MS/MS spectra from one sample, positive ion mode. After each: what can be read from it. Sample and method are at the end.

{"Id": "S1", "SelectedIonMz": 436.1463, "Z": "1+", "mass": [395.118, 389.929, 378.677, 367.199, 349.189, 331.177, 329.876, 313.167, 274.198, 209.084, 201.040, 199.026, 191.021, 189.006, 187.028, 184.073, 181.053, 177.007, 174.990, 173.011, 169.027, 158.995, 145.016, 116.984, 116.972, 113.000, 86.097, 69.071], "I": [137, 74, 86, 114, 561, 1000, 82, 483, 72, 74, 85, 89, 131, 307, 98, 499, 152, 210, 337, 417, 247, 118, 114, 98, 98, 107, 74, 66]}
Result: By mass alone: 86.097 C5H12N+, 69.071 C5H9+. Elutes at 8.2 min.

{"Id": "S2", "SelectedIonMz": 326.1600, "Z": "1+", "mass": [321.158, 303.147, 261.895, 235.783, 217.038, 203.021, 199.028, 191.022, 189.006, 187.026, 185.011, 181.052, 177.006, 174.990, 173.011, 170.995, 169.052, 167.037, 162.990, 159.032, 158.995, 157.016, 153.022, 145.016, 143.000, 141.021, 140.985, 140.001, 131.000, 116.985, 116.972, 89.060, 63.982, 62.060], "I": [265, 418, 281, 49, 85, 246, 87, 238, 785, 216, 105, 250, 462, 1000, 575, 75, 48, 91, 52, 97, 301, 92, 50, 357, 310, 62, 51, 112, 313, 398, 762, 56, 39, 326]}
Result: By mass alone: 89.060 C4H9O2+, 62.060 C2H8NO+. Elutes at 7.5 min.

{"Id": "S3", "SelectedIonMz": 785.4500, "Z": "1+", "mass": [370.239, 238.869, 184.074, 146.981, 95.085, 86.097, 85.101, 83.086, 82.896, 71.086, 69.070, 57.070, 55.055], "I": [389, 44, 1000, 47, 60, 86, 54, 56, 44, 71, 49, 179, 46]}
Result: By mass alone: 95.085 C7H11+, 86.097 C5H12N+, 85.101 C6H13+, 83.086 C6H11+, 71.086 C5H11+, 57.070 C4H9+. Elutes at 8.8 min.

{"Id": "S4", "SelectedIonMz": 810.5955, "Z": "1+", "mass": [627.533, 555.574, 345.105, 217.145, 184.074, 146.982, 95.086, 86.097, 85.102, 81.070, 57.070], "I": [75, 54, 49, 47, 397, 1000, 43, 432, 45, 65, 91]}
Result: By mass alone: 86.097 C5H12N+, 81.070 C6H9+, 57.070 C4H9+. Elutes at 7.9 min.

{"Id": "S5", "SelectedIonMz": 790.5600, "Z": "1+", "mass": [784.427, 671.874, 606.555, 605.547, 604.537, 562.592, 481.566, 385.301, 352.282, 186.078, 185.078, 184.074, 135.117, 125.000, 109.101, 97.102, 95.086, 90.976, 86.097, 85.101, 83.086, 81.070, 71.086, 69.070, 67.055, 57.070, 55.055], "I": [23, 21, 22, 162, 34, 23, 23, 21, 26, 29, 163, 1000, 21, 39, 46, 33, 96, 21, 89, 75, 36, 80, 89, 90, 33, 46, 21], "annotation": ["", "", "", "", "", "", "", "", "", "", "", "C5H15NO4P+", "", "", "C8H13+", "", "C7H11+", "", "C5H12N+", "C6H13+", "", "C6H9+", "C5H11+", "C5H9+", "", "C4H9+", ""]}
Result: Ion C42H81NO10P+, likely [M+H]+ of C42H80NO10P; structure open. Elutes at 11.8 min.

{"Id": "S6", "SelectedIonMz": 361.2355, "Z": "1+", "mass": [361.235, 333.242, 328.813, 317.977, 269.228, 249.116, 175.148, 165.894, 142.065, 133.102, 129.055, 121.101, 119.086, 95.085, 81.070, 79.054, 69.070, 67.055], "I": [1000, 52, 50, 49, 57, 49, 48, 40, 49, 59, 69, 72, 88, 79, 85, 86, 47, 102], "annotation": ["C20H34NaO4+ (precursor)", "", "", "", "", "", "C13H19+ (C7H15NaO4 lost)", "", "", "C10H13+", "C6H9O3+", "C9H13+", "C9H11+", "C7H11+", "C6H9+", "C6H7+", "C5H9+", "C5H7+"]}
Result: Tentative composition C20H34NaO4+. A better scan would help confirm this. Elutes at 7.1 min.

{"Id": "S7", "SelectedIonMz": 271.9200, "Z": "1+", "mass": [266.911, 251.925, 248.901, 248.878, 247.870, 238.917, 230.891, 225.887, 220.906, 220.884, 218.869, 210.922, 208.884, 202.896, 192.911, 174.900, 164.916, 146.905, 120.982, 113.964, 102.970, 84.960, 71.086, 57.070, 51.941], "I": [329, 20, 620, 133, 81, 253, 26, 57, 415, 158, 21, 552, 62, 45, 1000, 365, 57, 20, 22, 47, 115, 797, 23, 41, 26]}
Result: Likely inorganic or metal-containing ion. Elutes at 12.0 min.

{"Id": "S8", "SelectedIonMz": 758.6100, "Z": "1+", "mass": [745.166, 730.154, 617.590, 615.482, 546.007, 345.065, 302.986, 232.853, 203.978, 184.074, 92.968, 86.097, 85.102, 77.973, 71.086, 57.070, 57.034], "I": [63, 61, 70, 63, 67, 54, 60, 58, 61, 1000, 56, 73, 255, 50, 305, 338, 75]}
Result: By mass alone: 86.097 C5H12N+, 85.102 C6H13+, 71.086 C5H11+, 57.070 C4H9+, 57.034 C3H5O+. Elutes at 7.9 min.

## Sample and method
Species: Mus musculus
MS platform: Q Exactive
Material: jejunum
Method: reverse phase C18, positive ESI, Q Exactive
Extract: methanol-water (1:1)
Dataset: ABX 3D Mouse Plates 1-16
Repository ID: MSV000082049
